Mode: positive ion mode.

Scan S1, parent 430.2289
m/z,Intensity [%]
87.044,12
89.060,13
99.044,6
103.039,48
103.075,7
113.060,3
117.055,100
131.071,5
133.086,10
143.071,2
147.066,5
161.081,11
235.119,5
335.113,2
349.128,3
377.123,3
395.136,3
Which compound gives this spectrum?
[M+NH4]+ of C17H32O11, probably COC(=O)COCCOCCOCCOCCOCCOCCOCC(=O)O. Class: Carboxylic acids and derivatives. (p = 0.72). RT = 4.5 min.
Peaks: 87.044 C4H7O2+; 89.060 C4H9O2+; 99.044 C5H7O2+; 103.039 C4H7O3+; 103.075 C5H11O2+; 117.055 C5H9O3+; 131.071 C6H11O3+; 133.086 C6H13O3+; 147.066 C6H11O4+; 161.081 C7H13O4+; 235.119 C10H19O6+
Possible structures for C17H32O11 [M+NH4]+ (probability): 72% COC(=O)COCCOCCOCCOCCOCCOCCOCC(=O)O; 28% not listed

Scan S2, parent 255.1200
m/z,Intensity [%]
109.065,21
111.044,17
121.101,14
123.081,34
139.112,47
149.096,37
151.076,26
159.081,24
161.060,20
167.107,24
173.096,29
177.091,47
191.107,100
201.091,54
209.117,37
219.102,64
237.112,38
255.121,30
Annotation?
Ion formula probably C11H20NaO5+. This spectrum alone may not be enough to confirm it. RT = 4.5 min

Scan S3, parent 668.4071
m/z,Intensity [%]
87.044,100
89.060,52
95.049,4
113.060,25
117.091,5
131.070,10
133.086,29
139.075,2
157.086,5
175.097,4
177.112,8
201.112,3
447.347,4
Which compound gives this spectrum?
Small ions: 157.086 C8H13O3+, 133.086 C6H13O3+, 131.070 C6H11O3+, 117.091 C6H13O2+, 113.060 C6H9O2+, 89.060 C4H9O2+, 87.044 C4H7O2+. Possible markers: 133.086 (polyethylene glycol unit), 89.060 (polyethylene glycol unit). No formula scored well. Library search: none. RT = 4.5 min

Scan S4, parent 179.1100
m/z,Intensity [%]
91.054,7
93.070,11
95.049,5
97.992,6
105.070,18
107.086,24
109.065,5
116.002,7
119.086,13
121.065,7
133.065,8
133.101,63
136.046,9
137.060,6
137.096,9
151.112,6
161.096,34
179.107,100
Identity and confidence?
No formula scored well. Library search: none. RT = 4.5 min

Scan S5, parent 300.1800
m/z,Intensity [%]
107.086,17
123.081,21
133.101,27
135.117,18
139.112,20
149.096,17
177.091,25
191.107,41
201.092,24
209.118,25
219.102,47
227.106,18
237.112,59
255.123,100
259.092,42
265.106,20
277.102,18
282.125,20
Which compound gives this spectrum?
Ion formula probably C15H26NO5+. This spectrum alone may not be enough to confirm it. (p = 0.55). RT = 4.5 min.
Peaks: 107.086 C8H11+; 123.081 C8H11O+; 133.101 C10H13+; 135.117 C10H15+; 139.112 C9H15O+; 149.096 C10H13O+; 191.107 C12H15O2+; 201.092 C13H13O2+ (loss of C2H13NO3); 209.118 C12H17O3+ (loss of C3H9NO2); 219.102 C13H15O3+ (loss of C2H11NO2); 237.112 C13H17O4+ (loss of C2H9NO); 255.123 C13H19O5+ (loss of C2H7N)

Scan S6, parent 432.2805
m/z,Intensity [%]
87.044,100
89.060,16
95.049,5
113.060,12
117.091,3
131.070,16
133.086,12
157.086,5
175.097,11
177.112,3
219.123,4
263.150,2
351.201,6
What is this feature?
[M+NH4]+ of C18H38O10, probably Nonaethylene glycol, OCCOCCOCCOCCOCCOCCOCCOCCOCCO. (p = 0.70). RT = 4.5 min.
Peaks: 87.044 C4H7O2+; 89.060 C4H9O2+; 95.049 C6H7O+; 113.060 C6H9O2+; 131.070 C6H11O3+; 133.086 C6H13O3+; 157.086 C8H13O3+; 175.097 C8H15O4+; 351.201 C16H31O8+ (loss of C2H11NO2)
Possible structures for C18H38O10 [M+NH4]+ (probability): 70% Nonaethylene glycol, OCCOCCOCCOCCOCCOCCOCCOCCOCCO; 30% not listed

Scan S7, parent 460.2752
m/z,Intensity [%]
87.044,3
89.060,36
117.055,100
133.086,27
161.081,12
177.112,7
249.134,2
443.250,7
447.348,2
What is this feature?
[M+NH4]+ of C19H38O11, probably COC(=O)COCCOCCOCCOCCOCCOCCOCCOCCO. (p = 0.74). RT = 4.6 min.
Peaks: 89.060 C4H9O2+; 117.055 C5H9O3+; 133.086 C6H13O3+; 161.081 C7H13O4+; 177.112 C8H17O4+; 443.250 C19H39O11+ (loss of NH3)
Possible structures for C19H38O11 [M+NH4]+ (probability): 74% COC(=O)COCCOCCOCCOCCOCCOCCOCCOCCO; 5% O=C(O)CCOCCOCCOCCOCCOCCOCCOCCOCCO; 21% not listed

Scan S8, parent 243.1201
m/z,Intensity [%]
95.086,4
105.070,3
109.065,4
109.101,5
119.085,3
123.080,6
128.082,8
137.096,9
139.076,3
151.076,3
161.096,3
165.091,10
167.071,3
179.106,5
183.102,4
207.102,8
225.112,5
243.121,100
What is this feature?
Likely formula C10H20O5 ([M+Na]+, ion C10H20NaO5+). This ion alone may not settle the call. (p = 0.77). RT = 4.6 min.
Peaks: 95.086 C7H11+; 105.070 C8H9+; 109.065 C7H9O+; 109.101 C8H13+; 119.085 C9H11+; 123.080 C8H11O+; 137.096 C9H13O+; 139.076 C8H11O2+; 151.076 C9H11O2+ (loss of CH9NaO3); 165.091 C10H13O2+ (loss of H7NaO3); 183.102 C10H15O3+ (loss of H5NaO2); 243.121 C10H20NaO5+ precursor

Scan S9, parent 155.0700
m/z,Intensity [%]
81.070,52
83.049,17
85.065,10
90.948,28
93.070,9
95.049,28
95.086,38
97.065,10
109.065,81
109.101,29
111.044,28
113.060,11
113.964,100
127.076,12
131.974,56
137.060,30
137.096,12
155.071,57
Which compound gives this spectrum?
The ion is C8H11O3+. Possibly formed in the source. (p = 0.95). RT = 4.6 min.
Peaks: 81.070 C6H9+ (loss of C2H2O3); 83.049 C5H7O+ (loss of C3H4O2); 85.065 C5H9O+ (loss of C3H2O2); 93.070 C7H9+ (loss of CH2O3); 95.049 C6H7O+ (loss of C2H4O2); 97.065 C6H9O+ (loss of C2H2O2); 109.065 C7H9O+ (loss of CH2O2); 111.044 C6H7O2+ (loss of C2H4O); 113.060 C6H9O2+ (loss of C2H2O); 127.076 C7H11O2+ (loss of CO); 137.060 C8H9O2+ (loss of H2O); 155.071 C8H11O3+ precursor

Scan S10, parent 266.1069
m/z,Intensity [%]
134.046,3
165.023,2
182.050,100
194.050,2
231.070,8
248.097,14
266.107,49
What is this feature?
[M+H]+ of C11H15N5OS, probably CSc1nc(NCC=C(C)CO)c2[nH]cnc2n1. (p = 0.80). RT = 4.6 min.
Peaks: 182.050 C6H8N5S+ (loss of C5H8O); 231.070 C11H11N4S+ (loss of H2O + NH3); 248.097 C11H14N5S+ (loss of H2O); 266.107 C11H16N5OS+ precursor
Possible structures for C11H15N5OS [M+H]+ (probability): 80% CSc1nc(NCC=C(C)CO)c2[nH]cnc2n1; 20% not listed

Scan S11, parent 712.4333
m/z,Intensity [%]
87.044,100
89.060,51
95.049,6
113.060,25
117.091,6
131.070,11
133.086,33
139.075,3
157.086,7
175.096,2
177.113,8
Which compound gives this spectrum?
Small ions: 157.086 C8H13O3+, 133.086 C6H13O3+, 117.091 C6H13O2+, 113.060 C6H9O2+, 95.049 C6H7O+, 89.060 C4H9O2+, 87.044 C4H7O2+. Possible markers: 133.086 (polyethylene glycol unit), 89.060 (polyethylene glycol unit). No formula scored well. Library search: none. RT = 4.7 min

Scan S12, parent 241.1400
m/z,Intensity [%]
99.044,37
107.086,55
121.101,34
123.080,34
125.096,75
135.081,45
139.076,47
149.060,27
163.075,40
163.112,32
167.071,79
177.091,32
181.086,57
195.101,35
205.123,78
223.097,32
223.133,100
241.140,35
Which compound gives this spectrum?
No formula scored well. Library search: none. RT = 4.7 min

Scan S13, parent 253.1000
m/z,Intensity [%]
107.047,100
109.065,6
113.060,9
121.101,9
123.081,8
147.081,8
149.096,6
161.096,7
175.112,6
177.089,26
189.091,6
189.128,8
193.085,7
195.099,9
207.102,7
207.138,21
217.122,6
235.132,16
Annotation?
Small ions: 149.096 C10H13O+, 123.081 C8H11O+, 121.101 C9H13+, 113.060 C6H9O2+, 109.065 C7H9O+. No formula scored well. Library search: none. RT = 4.7 min

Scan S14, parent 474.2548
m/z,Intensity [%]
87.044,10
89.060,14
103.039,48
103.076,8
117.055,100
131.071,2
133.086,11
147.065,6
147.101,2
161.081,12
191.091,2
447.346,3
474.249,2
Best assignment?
[M+NH4]+ of C19H36O12, probably COC(=O)COCCOCCOCCOCCOCCOCCOCCOCC(=O)O. Class: Carboxylic acids and derivatives. (p = 0.72). RT = 4.7 min.
Peaks: 87.044 C4H7O2+; 89.060 C4H9O2+; 103.039 C4H7O3+; 103.076 C5H11O2+; 117.055 C5H9O3+; 133.086 C6H13O3+; 147.065 C6H11O4+; 161.081 C7H13O4+
Possible structures for C19H36O12 [M+NH4]+ (probability): 72% COC(=O)COCCOCCOCCOCCOCCOCCOCCOCC(=O)O; 28% not listed

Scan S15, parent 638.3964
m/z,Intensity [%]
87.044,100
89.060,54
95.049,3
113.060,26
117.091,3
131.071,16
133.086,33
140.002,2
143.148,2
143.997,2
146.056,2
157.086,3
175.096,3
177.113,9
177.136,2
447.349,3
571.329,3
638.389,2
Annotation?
Ion formula probably C27H60NO15+. (p = 0.72). RT = 4.7 min.
Peaks: 87.044 C4H7O2+; 89.060 C4H9O2+; 113.060 C6H9O2+; 131.071 C6H11O3+; 133.086 C6H13O3+; 177.113 C8H17O4+; 638.389 C27H60NO15+ precursor

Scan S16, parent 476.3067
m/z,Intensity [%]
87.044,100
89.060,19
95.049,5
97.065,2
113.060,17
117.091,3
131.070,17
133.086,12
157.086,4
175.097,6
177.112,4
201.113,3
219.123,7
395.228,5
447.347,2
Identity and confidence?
[M+NH4]+ of C20H42O11; best candidate, uncertain: decaethylene glycol, OCCOCCOCCOCCOCCOCCOCCOCCOCCOCCO. Class: Organooxygen compounds. (p = 0.61). RT = 4.7 min.
Peaks: 87.044 C4H7O2+; 89.060 C4H9O2+; 95.049 C6H7O+; 113.060 C6H9O2+; 131.070 C6H11O3+; 133.086 C6H13O3+; 157.086 C8H13O3+; 175.097 C8H15O4+; 177.112 C8H17O4+; 219.123 C10H19O5+; 395.228 C18H35O9+ (loss of C2H11NO2)
Possible structures for C20H42O11 [M+NH4]+ (probability): 61% decaethylene glycol, OCCOCCOCCOCCOCCOCCOCCOCCOCCOCCO; 3% COC(COCCOCCOCCOCCOCCOCCOCCOCCO)OC; 36% not listed

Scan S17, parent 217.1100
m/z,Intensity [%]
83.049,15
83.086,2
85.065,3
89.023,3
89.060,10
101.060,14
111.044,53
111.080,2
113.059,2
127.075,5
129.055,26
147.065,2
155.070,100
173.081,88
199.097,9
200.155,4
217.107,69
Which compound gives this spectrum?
Small ions: 83.049 C5H7O+. No formula scored well. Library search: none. RT = 4.7 min

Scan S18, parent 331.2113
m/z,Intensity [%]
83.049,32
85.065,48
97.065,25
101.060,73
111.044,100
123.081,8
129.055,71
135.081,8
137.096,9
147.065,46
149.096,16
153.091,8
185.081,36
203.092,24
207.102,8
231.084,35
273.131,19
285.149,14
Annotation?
Ion formula probably C17H31O6+. This ion alone may not settle the call. (p = 0.68). RT = 4.8 min.
Peaks: 83.049 C5H7O+; 85.065 C5H9O+; 97.065 C6H9O+; 101.060 C5H9O2+; 111.044 C6H7O2+; 123.081 C8H11O+; 129.055 C6H9O3+; 135.081 C9H11O+; 137.096 C9H13O+; 147.065 C6H11O4+; 149.096 C10H13O+; 153.091 C9H13O2+; 185.081 C9H13O4+; 203.092 C9H15O5+

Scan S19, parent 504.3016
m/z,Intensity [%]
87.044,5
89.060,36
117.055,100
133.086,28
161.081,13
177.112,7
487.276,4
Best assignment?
[M+NH4]+ of C21H42O12, probably COC(=O)COCCOCCOCCOCCOCCOCCOCCOCCOCCO. (p = 0.79). RT = 4.8 min.
Peaks: 87.044 C4H7O2+; 89.060 C4H9O2+; 117.055 C5H9O3+; 133.086 C6H13O3+; 161.081 C7H13O4+; 177.112 C8H17O4+; 487.276 C21H43O12+ (loss of NH3)
Possible structures for C21H42O12 [M+NH4]+ (probability): 79% COC(=O)COCCOCCOCCOCCOCCOCCOCCOCCOCCO; 21% not listed

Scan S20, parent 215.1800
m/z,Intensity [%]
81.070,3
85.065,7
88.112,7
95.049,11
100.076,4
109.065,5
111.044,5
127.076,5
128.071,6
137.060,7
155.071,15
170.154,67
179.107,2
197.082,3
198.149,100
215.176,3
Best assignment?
No formula scored well. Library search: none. RT = 4.8 min

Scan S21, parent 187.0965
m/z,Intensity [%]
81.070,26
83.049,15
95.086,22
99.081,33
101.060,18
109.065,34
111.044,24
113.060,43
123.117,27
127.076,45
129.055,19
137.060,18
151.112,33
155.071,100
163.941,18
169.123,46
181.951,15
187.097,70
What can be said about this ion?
Likely formula C9H14O4 ([M+H]+, ion C9H15O4+). (p = 0.76). RT = 4.8 min.
Peaks: 81.070 C6H9+; 83.049 C5H7O+; 95.086 C7H11+ (loss of C2H4O4); 99.081 C6H11O+ (loss of C3H4O3); 101.060 C5H9O2+ (loss of C4H6O2); 109.065 C7H9O+ (loss of C2H6O3); 111.044 C6H7O2+ (loss of C3H8O2); 113.060 C6H9O2+ (loss of C3H6O2); 127.076 C7H11O2+ (loss of C2H4O2); 129.055 C6H9O3+ (loss of C3H6O); 137.060 C8H9O2+ (loss of CH6O2); 155.071 C8H11O3+ (loss of CH4O); 187.097 C9H15O4+ precursor

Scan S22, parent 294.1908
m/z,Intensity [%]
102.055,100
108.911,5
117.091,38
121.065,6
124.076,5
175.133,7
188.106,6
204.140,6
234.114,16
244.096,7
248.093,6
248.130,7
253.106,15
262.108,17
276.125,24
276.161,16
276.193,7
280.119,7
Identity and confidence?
Ion formula probably C13H28NO6+. This scan alone may not settle the call. (p = 0.80). RT = 4.8 min.
Peaks: 117.091 C6H13O2+; 121.065 C8H9O+; 175.133 C9H19O3+

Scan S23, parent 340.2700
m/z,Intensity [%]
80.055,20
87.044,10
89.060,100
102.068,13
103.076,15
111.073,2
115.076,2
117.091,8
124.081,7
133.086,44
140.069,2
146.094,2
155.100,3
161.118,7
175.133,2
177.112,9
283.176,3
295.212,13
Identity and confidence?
Ion formula probably C16H38NO6+. (p = 0.59). RT = 4.8 min.
Peaks: 87.044 C4H7O2+; 89.060 C4H9O2+; 103.076 C5H11O2+; 117.091 C6H13O2+; 133.086 C6H13O3+; 161.118 C8H17O3+; 177.112 C8H17O4+; 295.212 C14H31O6+ (loss of C2H7N)
Possible structures for C16H34O6 [M+NH4]+ (probability): 10% CC(C)OCCOCCOCCOCCOCCOC(C)C; 90% not listed

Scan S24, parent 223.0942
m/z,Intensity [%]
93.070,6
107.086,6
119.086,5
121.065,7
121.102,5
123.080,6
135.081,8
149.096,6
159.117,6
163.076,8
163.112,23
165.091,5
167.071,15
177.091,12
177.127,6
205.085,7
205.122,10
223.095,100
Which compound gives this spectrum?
Likely formula C10H16O4 ([M+Na]+, ion C10H16NaO4+). (p = 0.76). RT = 4.8 min.
Peaks: 93.070 C7H9+; 107.086 C8H11+; 119.086 C9H11+; 121.065 C8H9O+; 121.102 C9H13+; 123.080 C8H11O+; 135.081 C9H11O+ (loss of CH5NaO3); 149.096 C10H13O+ (loss of H3NaO3); 163.076 C10H11O2+ (loss of H5NaO2); 165.091 C10H13O2+ (loss of H3NaO2); 167.071 C9H11O3+ (loss of CH5NaO); 223.095 C10H16NaO4+ precursor

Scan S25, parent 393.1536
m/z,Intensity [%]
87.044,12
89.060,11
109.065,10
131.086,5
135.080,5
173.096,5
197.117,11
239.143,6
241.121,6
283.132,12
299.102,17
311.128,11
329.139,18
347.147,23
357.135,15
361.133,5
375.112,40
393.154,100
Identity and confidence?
Ion formula probably C20H25O8+. This scan alone may not settle the call. (p = 0.81). RT = 4.9 min.
Peaks: 87.044 C4H7O2+; 89.060 C4H9O2+; 109.065 C7H9O+; 131.086 C10H11+; 135.080 C9H11O+; 173.096 C12H13O+; 197.117 C11H17O3+; 239.143 C17H19O+; 283.132 C18H19O3+; 311.128 C19H19O4+ (loss of CH6O4); 329.139 C19H21O5+ (loss of CH2O2 + H2O); 357.135 C20H21O6+ (loss of 2 H2O); 393.154 C20H25O8+ precursor

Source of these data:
Sample origin: Pseudo-nitzschia delicatissima
MS platform: Q-Exactive
Extract: filtered (DOM)
Material: culture dissolved organic matter
Dataset: Pseudonitzschia Metabolomes
